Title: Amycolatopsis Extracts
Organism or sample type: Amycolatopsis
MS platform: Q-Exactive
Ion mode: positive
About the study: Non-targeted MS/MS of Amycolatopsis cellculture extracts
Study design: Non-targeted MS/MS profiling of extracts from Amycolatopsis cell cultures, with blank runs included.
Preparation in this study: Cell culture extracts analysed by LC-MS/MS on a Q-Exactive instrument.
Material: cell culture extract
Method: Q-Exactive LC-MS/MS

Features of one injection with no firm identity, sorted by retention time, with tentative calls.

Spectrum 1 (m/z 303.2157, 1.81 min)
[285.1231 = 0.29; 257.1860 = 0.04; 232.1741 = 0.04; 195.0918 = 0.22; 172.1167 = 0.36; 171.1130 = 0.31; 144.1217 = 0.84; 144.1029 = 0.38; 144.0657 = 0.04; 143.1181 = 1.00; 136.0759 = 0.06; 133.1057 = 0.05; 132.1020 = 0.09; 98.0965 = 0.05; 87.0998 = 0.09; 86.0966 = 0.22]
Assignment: Fragments with one fitting formula: 98.0965 C6H12N+, 86.0966 C5H12N+. Commonly read as 86.0966 (leucine or isoleucine immonium), though other structures fit.

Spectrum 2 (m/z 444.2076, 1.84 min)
[260.1603 = 0.05; 247.1176 = 1.00 = C11H19O6+; 229.1072 = 0.47 = C11H17O5+; 180.0869 = 0.04; 157.1337 = 0.03; 147.0764 = 0.06; 145.0496 = 0.20 = C6H9O4+; 127.0390 = 0.45 = C6H7O3+; 109.0285 = 0.14 = C6H5O2+; 103.0754 = 0.07 = C5H11O2+; 99.0441 = 0.04; 97.0285 = 0.15 = C5H5O2+; 86.0966 = 0.06; 85.0649 = 0.26 = C5H9O+; 85.0286 = 0.33 = C4H5O2+; 81.0337 = 0.05 = C5H5O+]
Assignment: [M+NH4]+ of C17H30O12; a weak lead is CCC(C)C(=O)OC1C(O)C(CO)OC(OC2OC(CO)C(O)C(O)C2O)C1O or something close to it. Estimated probability 0.58.

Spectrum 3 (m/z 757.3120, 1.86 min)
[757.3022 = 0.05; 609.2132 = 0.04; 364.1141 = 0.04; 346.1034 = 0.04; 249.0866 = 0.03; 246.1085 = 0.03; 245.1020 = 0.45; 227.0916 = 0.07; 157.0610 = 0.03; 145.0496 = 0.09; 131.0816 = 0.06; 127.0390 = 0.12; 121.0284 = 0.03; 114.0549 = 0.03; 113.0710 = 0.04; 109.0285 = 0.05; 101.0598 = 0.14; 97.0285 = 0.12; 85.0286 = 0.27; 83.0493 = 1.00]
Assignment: Fragments with one fitting formula: 131.0816 C5H11N2O2+, 85.0286 C4H5O2+, 83.0493 C5H7O+.

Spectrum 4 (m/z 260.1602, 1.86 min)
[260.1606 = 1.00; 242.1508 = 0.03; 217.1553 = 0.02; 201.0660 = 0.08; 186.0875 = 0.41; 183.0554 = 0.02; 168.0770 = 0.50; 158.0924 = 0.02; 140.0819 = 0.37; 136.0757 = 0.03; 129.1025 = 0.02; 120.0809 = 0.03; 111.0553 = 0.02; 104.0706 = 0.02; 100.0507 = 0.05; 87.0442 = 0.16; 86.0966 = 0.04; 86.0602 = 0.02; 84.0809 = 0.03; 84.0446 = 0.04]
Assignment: Candidate ion formulas, none certain: C11H22N3O4+, score 0.76. Top candidate: [M+H]+ of C11H21N3O4. Under C11H22N3O4+: main product ions: 242.1508 C11H20N3O3+, 186.0875 C7H12N3O3+, 140.0819 C6H10N3O+, 136.0757 C8H10NO+, 120.0809 C8H10N+, 111.0553 C5H7N2O+, 104.0706 C4H10NO2+, 100.0507 C3H6N3O+, 87.0442 C4H7O2+, 86.0966 C5H12N+, 86.0602 C4H8NO+, 84.0809 C5H10N+, 84.0446 C4H6NO+.

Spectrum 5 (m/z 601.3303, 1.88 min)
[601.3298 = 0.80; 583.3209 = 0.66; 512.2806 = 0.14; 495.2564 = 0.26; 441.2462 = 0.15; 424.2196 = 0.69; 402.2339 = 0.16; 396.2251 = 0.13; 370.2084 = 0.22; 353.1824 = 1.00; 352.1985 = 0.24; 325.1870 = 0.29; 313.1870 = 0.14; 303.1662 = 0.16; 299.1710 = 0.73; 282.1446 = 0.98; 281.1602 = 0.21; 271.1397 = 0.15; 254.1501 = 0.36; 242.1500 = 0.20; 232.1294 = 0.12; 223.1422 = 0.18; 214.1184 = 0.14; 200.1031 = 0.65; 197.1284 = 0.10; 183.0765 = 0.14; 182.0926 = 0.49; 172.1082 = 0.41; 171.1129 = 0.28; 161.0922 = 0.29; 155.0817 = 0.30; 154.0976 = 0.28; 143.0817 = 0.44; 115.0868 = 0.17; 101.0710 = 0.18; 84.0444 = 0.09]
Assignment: Candidate ion formulas, none certain: C25H45N8O9+, score 0.16. Mass differences fit H2O to 583.3209. Fragments with one fitting formula: 161.0922 C6H13N2O3+, 143.0817 C6H11N2O2+, 115.0868 C5H11N2O+, 101.0710 C4H9N2O+, 84.0444 C4H6NO+.

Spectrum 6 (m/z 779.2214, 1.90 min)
[401.1057 = 1.00 = C15H22NaO11+; 267.0838 = 0.22 = C11H16NaO6+; 157.0110 = 0.30 = C4H6NaO5+]
Assignment: Ion C30H44NaO22+, likely [2M+Na]+ of C15H22O11; structure open. This ion alone may not settle the call. Estimated probability 0.80.

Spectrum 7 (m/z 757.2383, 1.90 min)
[245.1020 = 0.52 = C11H17O6+; 227.0917 = 0.07 = C11H15O5+; 145.0496 = 0.11 = C6H9O4+; 127.0390 = 0.14 = C6H7O3+; 109.0285 = 0.05 = C6H5O2+; 101.0598 = 0.15 = C5H9O2+; 97.0285 = 0.13 = C5H5O2+; 85.0286 = 0.29 = C4H5O2+; 83.0493 = 1.00 = C5H7O+]
Assignment: Tentative composition C30H45O22+. This ion alone may not settle the call. Estimated probability 0.70.

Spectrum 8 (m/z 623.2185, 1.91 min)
[245.1021 = 0.34 = C11H17O6+; 227.0917 = 0.07 = C11H15O5+; 145.0497 = 0.08 = C6H9O4+; 127.0391 = 0.12 = C6H7O3+; 109.0286 = 0.05 = C6H5O2+; 101.0598 = 0.16 = C5H9O2+; 97.0285 = 0.14 = C5H5O2+; 85.0286 = 0.25 = C4H5O2+; 83.0494 = 1.00 = C5H7O+]
Assignment: Tentative composition C26H39O17+. Estimated probability 0.81.
